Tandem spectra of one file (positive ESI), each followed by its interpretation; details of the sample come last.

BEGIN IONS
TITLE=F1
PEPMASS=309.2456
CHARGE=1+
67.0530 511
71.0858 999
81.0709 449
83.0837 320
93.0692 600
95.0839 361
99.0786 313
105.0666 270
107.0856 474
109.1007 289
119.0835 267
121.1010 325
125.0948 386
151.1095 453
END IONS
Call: Fragments with one fitting formula: 109.1007 C8H13+, 107.0856 C8H11+, 83.0837 C6H11+, 81.0709 C6H9+, 71.0858 C5H11+. RT 30.2 min.

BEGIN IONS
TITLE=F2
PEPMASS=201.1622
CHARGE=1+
55.0541 234 C4H7+
67.0548 441 C5H7+
77.0410 365
79.0562 316
81.0711 404
91.0535 336 C7H7+
93.0692 355 C7H9+
95.0852 604 C7H11+
105.0696 999 C8H9+ (C7H12 lost)
117.0690 252 C9H9+ (C6H12 lost)
119.0851 518 C9H11+ (C6H10 lost)
129.0701 247
131.0854 632
145.0959 305
END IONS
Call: Ion formula C15H21+; adduct and structure open. This scan alone may not settle the call. RT 29.3 min.

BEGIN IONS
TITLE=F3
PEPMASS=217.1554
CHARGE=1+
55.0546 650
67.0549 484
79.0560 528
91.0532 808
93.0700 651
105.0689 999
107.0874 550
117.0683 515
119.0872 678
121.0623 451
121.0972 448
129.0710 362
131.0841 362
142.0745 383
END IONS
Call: Ion formula C15H21O+; adduct and structure open. RT 28.5 min.

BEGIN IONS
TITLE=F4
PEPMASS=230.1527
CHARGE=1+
91.0543 424 C7H7+
93.0719 390
105.0675 513
117.0655 314
128.0614 999
129.0656 423
142.0756 532
143.0844 723 C11H11+ (C4H9NO lost)
145.0871 324
155.0837 360 C12H11+ (C3H9NO lost)
157.0963 351
160.0744 623 C10H10NO+ (C5H10 lost)
174.0892 731 C11H12NO+ (C4H8 lost)
200.1028 405
END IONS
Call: Tentative composition C15H20NO+. RT 30.1 min.

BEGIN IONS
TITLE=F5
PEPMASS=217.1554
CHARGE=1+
67.0545 375 C5H7+
81.0698 453 C6H9+
91.0554 393
93.0699 371 C7H9+
95.0842 296 C7H11+
105.0699 490 C8H9+
107.0844 365 C8H11+
119.0842 288 C9H11+ (C6H10O lost)
121.0980 319
133.0995 354
145.1006 412
159.1143 550
161.0932 999
161.1248 395
END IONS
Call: Ion formula C15H21O+; adduct and structure open. This scan alone may not settle the call. RT 29.9 min.

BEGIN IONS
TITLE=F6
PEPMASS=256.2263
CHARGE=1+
67.0550 289 C5H7+
69.0703 213 C5H9+
81.0706 576 C6H9+
93.0705 432 C7H9+
95.0854 999 C7H11+
105.0694 551 C8H9+
107.0858 568 C8H11+
109.1007 572 C8H13+
119.0838 442 C9H11+
121.1019 382
133.1013 363
147.1149 699
161.1311 230 C12H17+ (C3H13NO2 lost)
203.1776 405 C15H23+ (2 H2O + NH3 lost)
END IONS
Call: C15H30NO2+; most likely C15H26O2 as [M+NH4]+. No structure assigned. RT 29.5 min.

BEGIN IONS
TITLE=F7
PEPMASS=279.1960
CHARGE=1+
55.0550 262 C4H7+
67.0544 165 C5H7+
71.0485 999 C4H7O+
79.0539 300 C6H7+
81.0691 324 C6H9+
91.0534 679 C7H7+
93.0699 377 C7H9+
95.0861 186 C7H11+
105.0698 966 C8H9+
107.0839 253 C8H11+
117.0679 320 C9H9+
119.0844 518 C9H11+
131.0839 478
145.0995 287
END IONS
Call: C17H27O3+; most likely C17H26O3 as [M+H]+. No structure assigned. This scan alone may not settle the call. RT 28.5 min.

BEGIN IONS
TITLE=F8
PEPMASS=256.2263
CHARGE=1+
67.0543 251 C5H7+
69.0709 189 C5H9+
81.0696 502 C6H9+
91.0538 242 C7H7+
93.0691 369 C7H9+
95.0850 999 C7H11+
105.0690 717 C8H9+
107.0843 664 C8H11+
109.1011 531 C8H13+
119.0855 421 C9H11+
121.1006 399
133.0999 414
147.1153 670
203.1775 402 C15H23+ (2 H2O + NH3 lost)
END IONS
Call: C15H30NO2+; most likely C15H26O2 as [M+NH4]+. No structure assigned. RT 29.3 min.

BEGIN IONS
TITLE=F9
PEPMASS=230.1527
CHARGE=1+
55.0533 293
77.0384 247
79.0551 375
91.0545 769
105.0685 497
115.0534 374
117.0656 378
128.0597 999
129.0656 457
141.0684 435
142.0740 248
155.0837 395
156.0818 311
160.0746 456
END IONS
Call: Tentative composition C15H20NO+. This scan alone may not settle the call. RT 30.1 min.

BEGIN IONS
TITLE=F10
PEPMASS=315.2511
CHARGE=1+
55.0558 160
57.0705 999 C4H9+
67.0541 254 C5H7+
69.0712 130
71.0862 765 C5H11+
79.0556 82
81.0703 246 C6H9+
83.0843 65 C6H11+
91.0542 56 C7H7+
93.0686 172 C7H9+
95.0844 292 C7H11+
105.0729 60
109.0990 68
123.1127 57
END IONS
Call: C18H35O4+; most likely C18H34O4 as [M+H]+. No structure assigned. This scan alone may not settle the call. RT 29.8 min.

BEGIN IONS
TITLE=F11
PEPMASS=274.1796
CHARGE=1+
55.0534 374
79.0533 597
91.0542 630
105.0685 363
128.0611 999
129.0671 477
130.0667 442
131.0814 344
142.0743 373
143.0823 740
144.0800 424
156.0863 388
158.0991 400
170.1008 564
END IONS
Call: C17H24NO2+; most likely C17H23NO2 as [M+H]+. No structure assigned. Some main peaks are unassigned, so the spectrum may be mixed. RT 29.0 min.

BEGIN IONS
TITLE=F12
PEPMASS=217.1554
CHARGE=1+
55.0544 570 C4H7+
67.0536 515 C5H7+
69.0689 499 C5H9+
81.0707 783 C6H9+
91.0530 472 C7H7+
93.0702 541 C7H9+
105.0689 941 C8H9+
107.0850 579 C8H11+
109.1007 780 C8H13+
119.0858 876 C9H11+ (C6H10O lost)
131.0838 531
133.1001 707
145.0994 802
159.1142 999
END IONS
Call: Ion formula C15H21O+; adduct and structure open. RT 29.6 min.

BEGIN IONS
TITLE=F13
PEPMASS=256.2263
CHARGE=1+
67.0544 266 C5H7+
81.0701 586 C6H9+
91.0534 251 C7H7+
93.0696 422 C7H9+
95.0853 999 C7H11+
105.0692 638 C8H9+
107.0846 604 C8H11+
109.1005 548 C8H13+
119.0839 430 C9H11+
121.1007 343
123.1150 212 C9H15+
133.0997 465
147.1171 516
203.1782 474 C15H23+ (2 H2O + NH3 lost)
END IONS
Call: C15H30NO2+; most likely C15H26O2 as [M+NH4]+. No structure assigned. RT 29.4 min.

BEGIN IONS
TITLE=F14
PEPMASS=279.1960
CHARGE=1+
71.0503 404 C4H7O+
81.0694 260 C6H9+
95.0856 240 C7H11+
99.0803 533 C6H11O+
105.0689 215 C8H9+
119.0843 242 C9H11+
133.0987 311
145.0988 230
151.0740 879 C9H11O2+
159.1138 337
187.1471 999 C14H19+ (C3H8O3 lost)
215.1414 990 C15H19O+ (C2H8O2 lost)
233.1508 805 C15H21O2+ (C2H6O lost)
279.1926 598 C17H27O3+ (precursor)
END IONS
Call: C17H27O3+; most likely C17H26O3 as [M+H]+. No structure assigned. RT 28.5 min.

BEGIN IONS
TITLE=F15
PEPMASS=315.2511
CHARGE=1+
55.0549 220 C4H7+
57.0710 999 C4H9+
58.0757 49
67.0547 195 C5H7+
69.0701 141 C5H9+
71.0853 469 C5H11+
77.0383 45 C6H5+
79.0546 96 C6H7+
81.0696 183 C6H9+
91.0550 47 C7H7+
93.0694 97 C7H9+
95.0846 211 C7H11+
129.0688 42
END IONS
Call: C18H35O4+; most likely C18H34O4 as [M+H]+. No structure assigned. This scan alone may not settle the call. RT 29.9 min.

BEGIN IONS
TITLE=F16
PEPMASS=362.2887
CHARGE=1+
55.0545 605 C4H7+
57.0344 89 C3H5O+
67.0546 999 C5H7+
69.0711 172
71.0855 102 C5H11+
79.0550 297 C6H7+
81.0698 422 C6H9+
83.0856 204 C6H11+
91.0546 132 C7H7+
93.0696 249 C7H9+
95.0845 168 C7H11+
97.1011 137 C7H13+
107.0843 160 C8H11+
109.1006 466 C8H13+
END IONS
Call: Tentatively the lipid FA 18:1;O3 methyl ester (C19H36O5, [M+NH4]+). RT 30.2 min.

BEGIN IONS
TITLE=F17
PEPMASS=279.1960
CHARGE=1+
71.0494 999 C4H7O+
81.0702 369 C6H9+
95.0858 322 C7H11+
99.0796 301 C6H11O+
105.0695 567 C8H9+
119.0857 337 C9H11+
131.0849 486
133.0640 361 C9H9O+
133.0980 384
145.0995 376
147.1161 384 C11H15+
159.0797 360
159.1115 284
187.1442 424
END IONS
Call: C17H27O3+; most likely C17H26O3 as [M+H]+. No structure assigned. This scan alone may not settle the call. RT 28.5 min.

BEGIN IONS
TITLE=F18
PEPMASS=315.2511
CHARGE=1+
55.0563 120
57.0710 999 C4H9+
67.0543 158 C5H7+
69.0707 164 C5H9+
71.0865 555 C5H11+
79.0551 102 C6H7+
81.0698 266 C6H9+
83.0861 80 C6H11+
93.0686 125 C7H9+
95.0840 229 C7H11+
107.0847 61 C8H11+
121.0980 65
123.1141 55
141.1244 45
END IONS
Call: C18H35O4+; most likely C18H34O4 as [M+H]+. No structure assigned. This scan alone may not settle the call. RT 29.8 min.

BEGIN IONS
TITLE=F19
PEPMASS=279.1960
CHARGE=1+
55.0556 390
71.0498 999 C4H7O+
81.0702 421 C6H9+
95.0851 347 C7H11+
99.0805 343 C6H11O+
105.0703 660 C8H9+
119.0856 437 C9H11+
121.0990 353
131.0850 652
133.0633 425 C9H9O+
145.0994 509
151.0769 352
159.1137 353
187.1478 587 C14H19+ (C3H8O3 lost)
END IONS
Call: C17H27O3+; most likely C17H26O3 as [M+H]+. No structure assigned. This scan alone may not settle the call. RT 28.6 min.

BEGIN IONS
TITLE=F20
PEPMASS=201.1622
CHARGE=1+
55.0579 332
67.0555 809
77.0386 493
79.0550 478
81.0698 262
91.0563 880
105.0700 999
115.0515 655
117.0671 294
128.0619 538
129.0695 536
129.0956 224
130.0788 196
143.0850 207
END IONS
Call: Ion formula C15H21+; adduct and structure open. RT 29.0 min.

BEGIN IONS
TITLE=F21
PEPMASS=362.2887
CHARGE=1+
55.0550 460 C4H7+
67.0545 997 C5H7+
69.0699 194 C5H9+
71.0854 253 C5H11+
79.0543 257 C6H7+
81.0701 455 C6H9+
83.0854 287 C6H11+
93.0692 357 C7H9+
95.0846 287 C7H11+
97.1002 296 C7H13+
107.0840 238 C8H11+
109.1009 999 C8H13+
125.0966 187 C8H13O+
155.1057 362 C9H15O2+
END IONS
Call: Tentatively the lipid FA 18:1;O3 methyl ester (C19H36O5, [M+NH4]+). RT 30.2 min.

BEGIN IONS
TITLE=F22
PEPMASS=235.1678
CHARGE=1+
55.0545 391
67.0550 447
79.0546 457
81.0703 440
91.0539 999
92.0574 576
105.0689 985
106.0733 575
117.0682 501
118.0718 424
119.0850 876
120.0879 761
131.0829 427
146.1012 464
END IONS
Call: Ion formula C15H23O2+; adduct and structure open. Some main peaks are unassigned, so the spectrum may be mixed. RT 28.5 min.

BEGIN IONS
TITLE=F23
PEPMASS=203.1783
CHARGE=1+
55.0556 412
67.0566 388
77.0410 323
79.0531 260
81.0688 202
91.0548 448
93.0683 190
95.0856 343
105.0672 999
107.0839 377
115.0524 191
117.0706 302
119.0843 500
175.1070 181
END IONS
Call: Ion formula C15H23+; adduct and structure open. RT 28.4 min.

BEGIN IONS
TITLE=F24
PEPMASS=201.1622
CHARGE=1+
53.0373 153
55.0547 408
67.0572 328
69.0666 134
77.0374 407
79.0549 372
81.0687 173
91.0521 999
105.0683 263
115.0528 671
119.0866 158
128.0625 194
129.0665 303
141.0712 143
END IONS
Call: Ion formula C15H21+; adduct and structure open. RT 28.5 min.

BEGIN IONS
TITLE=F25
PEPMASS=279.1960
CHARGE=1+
55.0542 327 C4H7+
67.0559 361
71.0502 887 C4H7O+
77.0379 207 C6H5+
79.0542 258 C6H7+
81.0687 271 C6H9+
91.0547 649 C7H7+
93.0701 256 C7H9+
95.0849 227 C7H11+
105.0680 999 C8H9+
117.0685 218 C9H9+
119.0838 406 C9H11+
131.0839 270
145.0980 329
END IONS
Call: C17H27O3+; most likely C17H26O3 as [M+H]+. No structure assigned. This scan alone may not settle the call. RT 28.6 min.

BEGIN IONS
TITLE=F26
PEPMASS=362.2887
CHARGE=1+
67.0546 288 C5H7+
71.0860 151 C5H11+
81.0705 213 C6H9+
93.0695 149 C7H9+
95.0854 174 C7H11+
97.1003 173 C7H13+
99.0795 162 C6H11O+
107.0848 165 C8H11+
109.1003 561 C8H13+
125.0952 266 C8H13O+
149.1305 183 C11H17+
155.1057 999 C9H15O2+
195.1349 138
277.2139 219 C18H29O2+ (CH11NO3 lost)
END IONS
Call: Likely the lipid FA 19:1;O3 (C19H36O5, [M+NH4]+). RT 30.1 min.

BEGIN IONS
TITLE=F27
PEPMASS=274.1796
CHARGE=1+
67.0537 366 C5H7+
81.0684 673 C6H9+
91.0512 452
119.0853 485 C9H11+
132.0810 547 C9H10N+
143.0856 999 C11H11+
145.0959 513
157.0979 564
158.1004 470
159.1118 341
160.1112 699 C11H14N+
170.1032 368
171.0853 502
172.1091 378
END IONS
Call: Tentative composition C17H24NO2+. RT 29.0 min.

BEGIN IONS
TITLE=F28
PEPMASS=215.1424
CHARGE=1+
91.0534 371 C7H7+
93.0694 298 C7H9+
105.0683 685 C8H9+
119.0836 303 C9H11+ (C6H8O lost)
131.0843 567
141.0669 320
145.0995 847
157.1042 424
159.0808 999 C11H11O+ (C4H8 lost)
159.1126 946
173.0935 355
182.1072 436
187.1448 517
215.1409 928 C15H19O+ (precursor)
END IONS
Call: [M+H-H2O]+ of C15H20O2; best candidate, uncertain: C=C1C(=O)OC2CC3(C)CCCC(=C)C3CC12. RT 29.2 min.
Candidates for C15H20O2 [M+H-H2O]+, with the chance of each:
C=C1C(=O)OC2CC3(C)CCCC(=C)C3CC12 0.64
something else 0.36

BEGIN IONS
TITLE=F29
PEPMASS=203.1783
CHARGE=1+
55.0192 169
55.0549 536 C4H7+
67.0554 355 C5H7+
77.0383 696 C6H5+
79.0555 730
81.0678 264
91.0546 999 C7H7+
95.0837 136 C7H11+
105.0681 433 C8H9+ (C7H14 lost)
106.0736 177
108.0889 145
115.0535 187
119.0889 165
134.1072 137
END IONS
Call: Ion formula C15H23+; adduct and structure open. This scan alone may not settle the call. RT 28.4 min.

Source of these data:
Species: Sarcandra hainanensis
Acquired on: 6520B Q-TOF LC/MS
Study design: UPLC-MS/MS profiling of a Sarcandra hainanensis plant extract to discover lindenane sesquiterpenoids. Runs differ only by the precursor m/z range acquired; there is no comparison between experimental groups.
This injection: material: plant extract
Dataset: UPLC-MS/MS data of Sarcandra hainanensis extract
